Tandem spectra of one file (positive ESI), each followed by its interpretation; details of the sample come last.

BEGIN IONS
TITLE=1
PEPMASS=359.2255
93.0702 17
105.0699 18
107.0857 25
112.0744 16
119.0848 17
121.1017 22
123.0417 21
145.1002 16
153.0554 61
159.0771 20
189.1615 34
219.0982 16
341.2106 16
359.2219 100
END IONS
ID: Ion C22H31O4+, likely [M+H]+ of C22H30O4; structure open. Observed at 7.0 min.

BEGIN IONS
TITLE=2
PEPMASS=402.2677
163.0384 12 C9H7O3+
164.0699 9 C9H10NO2+
177.0424 16 C9H7NO3+•
178.0500 46 C9H8NO3+
192.0667 58
193.0699 18
204.0637 10 C11H10NO3+ loss of C13H26O
218.0809 18 C12H12NO3+ loss of C12H24O
232.0962 12 C13H14NO3+ loss of C11H22O
367.1901 14
384.2515 43 C24H34NO3+ loss of H2O
385.2003 17
385.2536 13
402.2623 100 C24H36NO4+ precursor
END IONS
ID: Ion formula probably C24H36NO4+. Confidence 0.84. Observed at 6.4 min.
Structure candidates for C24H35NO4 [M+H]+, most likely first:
- Aspochalasin D, CC1=CC2C=C(C)C(C)C3C(CC(C)C)N=C(O)C23C(=O)C=CC(O)C(O)CC1 19%
- something else 81%

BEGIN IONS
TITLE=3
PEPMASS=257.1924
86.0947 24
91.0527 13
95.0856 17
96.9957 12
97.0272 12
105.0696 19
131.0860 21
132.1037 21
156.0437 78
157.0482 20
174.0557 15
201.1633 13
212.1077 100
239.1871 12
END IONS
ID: Fragments with one fitting formula: 131.0860 C10H11+, 95.0856 C7H11+. Observed at 6.6 min.

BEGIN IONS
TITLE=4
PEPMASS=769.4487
178.0495 1
384.2169 100 C23H30NO4+
385.2198 32
386.2314 43 C23H32NO4+
387.2350 10
388.2388 1
767.4254 5
769.4389 5 C46H61N2O8+ precursor
END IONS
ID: Ion formula probably C46H61N2O8+. Confidence 0.63. Observed at 6.3 min.
Structure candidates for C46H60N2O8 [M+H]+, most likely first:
- CCN(CC)CC(O)COc1ccc(C(c2ccc(OCC3CO3)cc2)C(c2ccc(OCC(O)CN(CC)CC)cc2)c2ccc(OCC3CO3)cc2)cc1 46%
- CCN(CC)CC(O)COc1ccc(C(c2ccc(OCC3CO3)cc2)C(c2ccc(OCC(O)CN(CC)CC)cc2)c2ccc(OC3CCO3)cc2)cc1 6%
- something else 48%

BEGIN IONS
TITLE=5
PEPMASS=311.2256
67.0539 32 C5H7+
79.0542 33 C6H7+
81.0697 27 C6H9+
91.0541 76 C7H7+
93.0697 27 C7H9+
105.0696 100 C8H9+
117.0696 45 C9H9+ loss of C10H18N4
119.0853 54 C9H11+ loss of C10H16N4
121.1023 27
131.0854 84 C10H11+ loss of C9H16N4
133.1008 35 C10H13+ loss of C9H14N4
145.1008 41 C11H13+ loss of C8H14N4
159.1172 26 C12H15+ loss of C7H12N4
229.1947 38 C17H25+ loss of C2H2N4
END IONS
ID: Ion formula probably C19H27N4+. Confidence 0.63. Observed at 6.5 min.

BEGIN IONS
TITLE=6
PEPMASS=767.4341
384.2175 100 C23H30NO4+
385.2203 24
386.2311 14 C23H32NO4+
387.2339 3
767.4264 6 C46H59N2O8+ precursor
END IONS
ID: Ion C46H59N2O8+, likely [2M+H]+ of C23H29NO4; structure open. This ion alone may not settle the call. Confidence 0.78. Observed at 6.4 min.

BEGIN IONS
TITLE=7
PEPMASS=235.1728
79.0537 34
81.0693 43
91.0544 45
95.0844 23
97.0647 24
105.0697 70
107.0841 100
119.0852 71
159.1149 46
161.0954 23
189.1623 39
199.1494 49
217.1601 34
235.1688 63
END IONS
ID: Composition C15H23O2+; not identified further. Observed at 7.0 min.

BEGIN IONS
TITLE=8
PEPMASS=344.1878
81.0699 8 C6H9+
91.0542 10 C7H7+
93.0703 11 C7H9+
105.0340 12 C7H5O+
122.0592 8 C7H8NO+
123.0445 7 C7H7O2+
128.9638 6
132.0442 7 C8H6NO+
147.0436 7 C9H7O2+ loss of C11H19NO2
150.0550 23 C8H8NO2+ loss of C12H18O2
163.0781 6
178.0496 100 C9H8NO3+ loss of C11H18O
179.0549 14
234.1146 8
END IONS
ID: Ion formula probably C20H26NO4+. Confidence 0.60. Observed at 6.7 min.

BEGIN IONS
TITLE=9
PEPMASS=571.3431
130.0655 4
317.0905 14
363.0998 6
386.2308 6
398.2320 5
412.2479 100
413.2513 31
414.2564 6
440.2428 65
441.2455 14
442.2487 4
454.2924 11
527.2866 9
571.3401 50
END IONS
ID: Formula candidates: C32H47N2O7+ (90% of fragment height). Observed at 7.0 min.

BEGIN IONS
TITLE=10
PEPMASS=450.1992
95.0854 5 C7H11+
137.1321 4 C10H17+
150.0552 10 C8H8NO2+
161.0589 5 C10H9O2+
178.0496 100 C9H8NO3+
179.0548 12
218.0809 5 C12H12NO3+
234.1124 20 C13H16NO3+
246.1129 5 C14H16NO3+
258.0078 7 C9H8NO6S+ loss of C14H24
260.1274 6 C15H18NO3+ loss of C8H14O3S
314.1754 11 C19H24NO3+ loss of C4H8O3S
370.2367 59 C23H32NO3+ loss of SO3
371.2408 16
END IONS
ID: [M+H]+ of C23H31NO6S; a weak lead is Chartarutine C, CC(C)=CCCC(C)=CCCC(C)=CCc1c(O)cc2c(c1OS(=O)(=O)O)CNC2=O or something close to it. Confidence 0.50. Observed at 6.5 min.
Structure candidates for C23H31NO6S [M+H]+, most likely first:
- Chartarutine C, CC(C)=CCCC(C)=CCCC(C)=CCc1c(O)cc2c(c1OS(=O)(=O)O)CNC2=O 11%
- something else 89%

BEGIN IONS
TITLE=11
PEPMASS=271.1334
81.0695 37 C6H9+ loss of C9H11NaO3
91.0542 99 C7H7+ loss of C8H13NaO3
93.0690 100 C7H9+ loss of C8H11NaO3
103.0564 44
105.0435 39
105.0709 80
107.0841 48
117.0693 89 C9H9+ loss of C6H11NaO3
125.0598 36 C7H9O2+ loss of C8H11NaO
133.1012 57 C10H13+ loss of C5H7NaO3
135.1167 97 C10H15+ loss of C5H5NaO3
145.1017 42 C11H13+ loss of C4H7NaO3
147.1154 46 C11H15+ loss of C4H5NaO3
157.1017 51 C12H13+ loss of C3H7NaO3
END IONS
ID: Ion formula probably C15H20NaO3+. Confidence 0.83. Observed at 7.2 min.

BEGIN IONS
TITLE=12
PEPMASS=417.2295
105.0707 12 C8H9+
119.0857 11 C9H11+
135.1164 18 C10H15+
177.0183 100 C9H5O4+
189.1633 12 C14H21+
191.1797 11 C14H23+
205.0496 14 C11H9O4+
209.0432 55 C10H9O5+
219.0655 10 C12H11O4+ loss of C12H22O2
231.0641 11 C13H11O4+ loss of C11H22O2
367.1884 15 C23H27O4+ loss of CH6O2
385.1992 30 C23H29O5+ loss of CH4O
399.2142 24 C24H31O5+ loss of H2O
417.2294 14 C24H33O6+ precursor
END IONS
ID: Ion C24H33O6+, likely [M+H]+ of C24H32O6; structure open. Confidence 0.79. Observed at 7.1 min.
Structure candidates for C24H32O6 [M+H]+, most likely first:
- Stachartin G, COC1OC(=O)c2c1cc(O)c1c2OC2(C1)C(C)CCC1C(C)(C)C(O)CCC12C 26%
- something else 74%

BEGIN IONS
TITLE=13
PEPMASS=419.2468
119.0859 29 C9H11+
121.1011 19 C9H13+
135.1164 18 C10H15+
177.0174 100 C9H5O4+
178.0215 18
181.0497 16 C9H9O4+
189.1635 49 C14H21+
205.1587 16 C14H21O+
207.1732 30 C14H23O+
209.0441 39 C10H9O5+
367.1898 17 C23H27O4+ loss of CH8O2
385.2004 26 C23H29O5+ loss of CH6O
387.2168 30 C23H31O5+ loss of CH4O
399.2156 16
END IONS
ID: Ion formula probably C24H35O6+. Confidence 0.82. Observed at 6.9 min.

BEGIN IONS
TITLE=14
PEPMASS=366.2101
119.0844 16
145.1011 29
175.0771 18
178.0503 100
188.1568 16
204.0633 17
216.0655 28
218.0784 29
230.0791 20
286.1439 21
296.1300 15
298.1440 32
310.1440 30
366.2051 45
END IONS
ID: Mass differences fit C4H8 to 310.1440, C5H8 to 298.1440. Formula candidates: C23H28NO3+ (77% of fragment height). Assuming C23H28NO3+: assigned ions: 310.1440 C19H20NO3+, 298.1440 C18H20NO3+, 286.1439 C17H20NO3+, 230.0791 C13H12NO3+, 216.0655 C12H10NO3+, 178.0503 C9H8NO3+, 145.1011 C11H13+, 119.0844 C9H11+. Observed at 6.7 min.

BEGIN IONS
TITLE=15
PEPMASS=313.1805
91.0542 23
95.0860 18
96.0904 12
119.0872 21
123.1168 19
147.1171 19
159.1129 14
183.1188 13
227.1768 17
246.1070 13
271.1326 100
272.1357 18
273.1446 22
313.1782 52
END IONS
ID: Ion formula probably C18H26NaO3+. Observed at 7.3 min.

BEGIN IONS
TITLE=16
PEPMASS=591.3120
189.1635 5 C14H21+
305.2141 3
370.2361 3
386.2354 5
387.2387 3
398.2318 100 C24H32NO4+ loss of C10H11NO3
399.2360 28
400.2369 4
426.2277 25 C25H32NO5+ loss of C9H11NO2
427.2294 8
488.2796 4 C31H38NO4+ loss of C3H5NO3
573.2933 5 C34H41N2O6+ loss of H2O
589.2992 4
591.3057 60 C34H43N2O7+ precursor
END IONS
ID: Ion formula probably C34H43N2O7+. Confidence 0.83. Observed at 6.7 min.

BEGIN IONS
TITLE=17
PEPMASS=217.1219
81.0706 33 C6H9+ loss of C6H9NaO2
91.0540 51 C7H7+ loss of C5H11NaO2
95.0853 73 C7H11+ loss of C5H7NaO2
105.0431 48
107.0845 54 C8H11+ loss of C4H7NaO2
115.0561 29
119.0849 100 C9H11+ loss of C3H7NaO2
121.0994 40
128.0605 36
129.0685 33
131.0847 37 C10H11+ loss of C2H7NaO2
145.1008 53 C11H13+ loss of CH5NaO2
171.1164 30
173.1325 44
END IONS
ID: Ion formula probably C12H18NaO2+. Confidence 0.87. Observed at 7.2 min.

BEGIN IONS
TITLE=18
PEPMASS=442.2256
93.0697 29 C7H9+
121.1014 30 C9H13+
135.1160 23 C10H15+
175.1475 28 C13H19+
189.1633 28 C14H21+
190.1718 23 C14H22+•
191.1758 23
192.0306 94
218.0429 18 C11H8NO4+
327.1337 25
382.2002 100 C23H28NO4+ loss of C2H4O2
383.2040 53
412.2441 19
440.2444 23
END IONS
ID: Ion C25H32NO6+, likely [M+H]+ of C25H31NO6; structure open. Confidence 0.85. Observed at 7.1 min.
Structure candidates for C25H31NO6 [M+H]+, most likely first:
- CC(=O)OC1CCC23Oc4c(c(O)cc5c4C(=O)NC5=O)CC2(C)C(C)CCC3C1(C)C 17%
- CC(=O)OC1CCC2(C)C(CCC(C)C23Cc2c(O)cc4c(c2O3)C(=O)NC4=O)C1(C)C (in silico) 3%
- something else 80%

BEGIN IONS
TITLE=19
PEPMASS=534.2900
91.0536 4 C7H7+
135.1164 3 C10H15+
147.1163 1
177.0545 2
189.1644 4 C14H21+
280.0973 10 C17H14NO3+
281.1041 4
282.1138 3 C17H16NO3+
488.2787 63 C31H38NO4+ loss of CH2O2
489.2813 18
490.2867 3
504.2732 2
518.2978 1
534.2839 100 C32H40NO6+ precursor
END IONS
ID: [M+H]+ of C32H39NO6; a weak lead is CC1CCC2C(C)(C)C(O)CCC2(C)C12Cc1c(O)cc3c(c1O2)CN(C(Cc1ccccc1)C(=O)O)C3=O or something close to it. Confidence 0.51. Observed at 6.9 min.
Structure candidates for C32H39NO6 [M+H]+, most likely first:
- CC1CCC2C(C)(C)C(O)CCC2(C)C12Cc1c(O)cc3c(c1O2)CN(C(Cc1ccccc1)C(=O)O)C3=O 40%
- CC1CCC2C(C)(C)C(O)CCC23Oc2c(c(OCc4ccccc4)cc4c2CN(CC(=O)O)C4=O)CC13C 17%
- something else 43%

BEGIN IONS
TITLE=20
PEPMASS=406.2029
105.0689 10 C8H9+
106.0732 7
122.0234 11 C6H4NO2+
150.0550 12 C8H8NO2+
153.0580 7 C11H7N+•
163.0381 14 C9H7O3+
174.0550 9 C10H8NO2+
175.1462 7
178.0502 38 C9H8NO3+
181.0462 7 C7H10NaO4+
216.0698 7
369.2018 8
387.2129 10
406.1984 100 C23H29NNaO4+ precursor
END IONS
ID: Ion C23H29NNaO4+, likely [M+Na]+ of C23H29NO4; structure open. This ion alone may not settle the call. Confidence 0.70. Observed at 6.4 min.

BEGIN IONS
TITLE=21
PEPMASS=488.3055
178.0486 15 C9H8NO3+
190.0508 11
216.0656 33 C12H10NO3+
232.0965 32 C13H14NO3+
233.1052 29 C13H15NO3+•
260.0923 19 C14H14NO4+
278.1048 14
440.2788 100 C27H38NO4+ loss of CH4O2
441.2814 46
452.2780 41 C28H38NO4+ loss of 2 H2O
453.2816 14
470.2885 90 C28H40NO5+ loss of H2O
471.2922 27
486.2839 96
END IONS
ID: Ion formula probably C28H42NO6+. Confidence 0.89. Observed at 6.9 min.

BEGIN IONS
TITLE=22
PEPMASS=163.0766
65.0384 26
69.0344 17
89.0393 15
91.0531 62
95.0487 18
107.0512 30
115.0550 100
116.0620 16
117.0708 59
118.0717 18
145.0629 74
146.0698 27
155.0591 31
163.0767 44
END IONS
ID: Composition C10H11O2+; not identified further. Observed at 6.7 min.

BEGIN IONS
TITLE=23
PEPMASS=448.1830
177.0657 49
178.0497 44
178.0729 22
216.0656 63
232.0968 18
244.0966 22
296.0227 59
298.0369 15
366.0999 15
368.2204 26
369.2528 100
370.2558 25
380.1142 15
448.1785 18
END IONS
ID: Mass differences fit C5H8 to 380.1142, SO3 to 368.2204. Observed at 6.9 min.

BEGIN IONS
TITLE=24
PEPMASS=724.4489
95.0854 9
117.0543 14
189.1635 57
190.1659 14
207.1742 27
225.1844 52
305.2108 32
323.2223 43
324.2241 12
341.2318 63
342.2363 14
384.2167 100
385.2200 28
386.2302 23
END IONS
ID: Fragments with one fitting formula: 117.0543 C5H9O3+, 95.0854 C7H11+. Observed at 6.4 min.

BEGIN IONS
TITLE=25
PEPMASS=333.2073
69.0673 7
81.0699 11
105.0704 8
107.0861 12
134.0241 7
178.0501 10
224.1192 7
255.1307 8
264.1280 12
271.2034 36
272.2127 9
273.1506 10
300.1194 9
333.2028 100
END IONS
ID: Ion formula probably C20H29O4+. This scan alone may not settle the call. Observed at 6.5 min.

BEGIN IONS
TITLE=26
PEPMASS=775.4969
137.1321 5 C10H17+
178.0499 69 C9H8NO3+
179.0530 7
192.0656 2
204.0654 3
232.0961 4
234.1122 16 C13H16NO3+
246.1119 4 C14H16NO3+
302.1746 4 C18H24NO3+
370.2376 100 C23H32NO3+
371.2404 25
372.2432 3
388.2476 24 C23H34NO4+
389.2500 8
END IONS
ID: Ion formula probably C46H67N2O8+. This ion alone may not settle the call. Confidence 0.81. Observed at 6.8 min.

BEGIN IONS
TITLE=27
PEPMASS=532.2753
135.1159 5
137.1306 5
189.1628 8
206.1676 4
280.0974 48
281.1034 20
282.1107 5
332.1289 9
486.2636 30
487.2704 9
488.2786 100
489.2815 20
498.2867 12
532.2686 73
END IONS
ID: Mass differences fit CO2 to 488.2786, CH2O2 to 486.2636. Formula candidates: C32H38NO6+ (81% of fragment height); C27H43NNaO6S+ (85% of fragment height). Observed at 7.3 min.

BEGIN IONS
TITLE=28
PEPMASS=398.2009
81.0697 95 C6H9+
93.0697 26 C7H9+
107.0839 67
147.1143 35
178.0471 35
188.0370 33
192.0278 100 C9H6NO4+
192.0644 57 C10H10NO3+
203.1781 55 C15H23+ loss of C8H5NO5
240.0621 34
258.0760 60 C14H12NO4+ loss of C9H16O
383.1860 32
383.2367 55
398.1958 46 C23H28NO5+ precursor
END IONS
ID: Ion formula probably C23H28NO5+. Confidence 0.58. Observed at 6.5 min.
Structure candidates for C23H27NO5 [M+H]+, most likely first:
- CC1CCC2C(C)(C)C(=O)CCC23Oc2c(c(O)cc4c2C(=O)NC4=O)CC13C 20%
- something else 80%

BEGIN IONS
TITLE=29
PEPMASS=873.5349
178.0493 18 C9H8NO3+
179.0525 2
204.0648 1
234.1125 5 C13H16NO3+
370.2374 37 C23H32NO3+
371.2407 10
388.2477 23 C23H34NO4+
389.2512 7
440.2788 18 C27H38NO4+
441.2825 7
486.2843 100 C28H40NO6+
487.2873 34
488.2900 5
873.5248 4 C51H73N2O10+ precursor
END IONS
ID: Ion formula probably C51H73N2O10+. Confidence 0.58. Observed at 6.7 min.
Structure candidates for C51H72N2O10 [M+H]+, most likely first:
- CC(C)=CCCC(C)=CCCC1(C)Oc2c(c(O)cc3c2CN(CCCC(C(=O)O)N2Cc4c(cc(O)c5c4OC(C)(CCC=C(C)CCC=C(C)C)C(O)C5)C2O)C3O)CC1O 17%
- something else 83%

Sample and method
Organism: Stachybotrys
Acquired on: Xevo G2 Q-Tof
Treatment: alanine
Dataset: Stachybotrys at
Repository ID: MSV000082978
